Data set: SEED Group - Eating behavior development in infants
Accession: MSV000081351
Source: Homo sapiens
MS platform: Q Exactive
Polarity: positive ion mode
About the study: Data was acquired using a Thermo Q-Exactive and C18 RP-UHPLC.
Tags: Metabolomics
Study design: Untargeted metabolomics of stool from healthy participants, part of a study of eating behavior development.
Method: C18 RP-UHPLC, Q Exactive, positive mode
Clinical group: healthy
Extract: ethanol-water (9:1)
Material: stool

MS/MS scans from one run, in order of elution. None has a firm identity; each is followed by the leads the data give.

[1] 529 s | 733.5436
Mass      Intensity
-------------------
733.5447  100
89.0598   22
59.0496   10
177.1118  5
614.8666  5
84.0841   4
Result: Tentatively CCCCCCCCCCCCCCCCCCOCCOCCOCCOCCOCCOCCOCCOCCOCCOCCO or a related isomer (C38H78O11, [M+Na]+). Another ion of the same compound would help confirm this. Confidence 0.51.
Peak formulas, by exact mass: 59.0496 = C3H7O+; 733.5447 = precursor

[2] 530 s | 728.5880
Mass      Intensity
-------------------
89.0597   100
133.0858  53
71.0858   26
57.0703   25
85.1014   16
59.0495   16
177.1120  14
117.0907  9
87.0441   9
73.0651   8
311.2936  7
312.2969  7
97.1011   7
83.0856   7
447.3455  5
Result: Tentatively CCCCCCCCCCCCCCCCCCOCCOCCOCCOCCOCCOCCOCCOCCOCCOCCO or a related isomer (C38H78O11, [M+NH4]+). Confidence 0.68.
Peak formulas, by exact mass: 57.0703 = C4H9+; 59.0495 = C3H7O+; 71.0858 = C5H11+; 73.0651 = C4H9O+; 83.0856 = C6H11+; 85.1014 = C6H13+; 87.0441 = C4H7O2+; 97.1011 = C7H13+; 117.0907 = C6H13O2+; 311.2936 = C20H39O2+
Structure candidates for C38H78O11 [M+NH4]+, most likely first: 0.68 CCCCCCCCCCCCCCCCCCOCCOCCOCCOCCOCCOCCOCCOCCOCCOCCO; 0.32 other

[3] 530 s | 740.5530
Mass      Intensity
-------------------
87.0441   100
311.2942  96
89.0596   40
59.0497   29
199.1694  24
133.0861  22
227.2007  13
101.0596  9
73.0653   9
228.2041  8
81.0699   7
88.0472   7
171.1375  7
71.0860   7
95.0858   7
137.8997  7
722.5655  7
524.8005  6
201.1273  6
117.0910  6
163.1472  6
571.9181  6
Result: Tentative formulas, best first: C38H78NO12+ 0.23. Low-mass fragments fit 117.0910 C6H13O2+, 101.0596 C5H9O2+, 95.0858 C7H11+, 89.0596 C4H9O2+, 87.0441 C4H7O2+, 81.0699 C6H9+, 73.0653 C4H9O+, 71.0860 C5H11+, 59.0497 C3H7O+.
